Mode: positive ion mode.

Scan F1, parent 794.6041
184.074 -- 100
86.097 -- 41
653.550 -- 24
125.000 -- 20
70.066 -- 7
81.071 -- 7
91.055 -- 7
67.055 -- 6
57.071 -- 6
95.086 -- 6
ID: Ion formula probably C44H86NNaO7P+. Another ion of the same compound would help confirm this. RT 342 s.
Peak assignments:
  57.071 C4H9+
  67.055 C5H7+
  70.066 C4H8N+
  81.071 C6H9+
  86.097 C5H12N+
  91.055 C7H7+
  95.086 C7H11+

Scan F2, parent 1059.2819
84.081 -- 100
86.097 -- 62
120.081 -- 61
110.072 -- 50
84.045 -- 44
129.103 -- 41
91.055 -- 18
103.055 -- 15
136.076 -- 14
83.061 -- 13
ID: Small ions: 120.081 C8H10N+, 110.072 C5H8N3+, 103.055 C8H7+, 91.055 C7H7+, 86.097 C5H12N+, 84.081 C5H10N+, 84.045 C4H6NO+, 83.061 C4H7N2+. RT 357 s.

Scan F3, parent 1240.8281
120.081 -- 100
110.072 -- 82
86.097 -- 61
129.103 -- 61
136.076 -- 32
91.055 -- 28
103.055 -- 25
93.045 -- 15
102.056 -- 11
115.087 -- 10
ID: Small ions: 120.081 C8H10N+, 115.087 C5H11N2O+, 110.072 C5H8N3+, 103.055 C8H7+, 102.056 C4H8NO2+, 93.045 C5H5N2+, 91.055 C7H7+, 86.097 C5H12N+. RT 363 s.

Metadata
Organism: Mus musculus
MS platform: Q Exactive Plus
Health: influenza
Material: lung tissue
Method: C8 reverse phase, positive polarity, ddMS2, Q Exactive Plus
Treatment: influenza A virus infection
Latitude and longitude as deposited: 35.19 N, 97.44 W
Extract: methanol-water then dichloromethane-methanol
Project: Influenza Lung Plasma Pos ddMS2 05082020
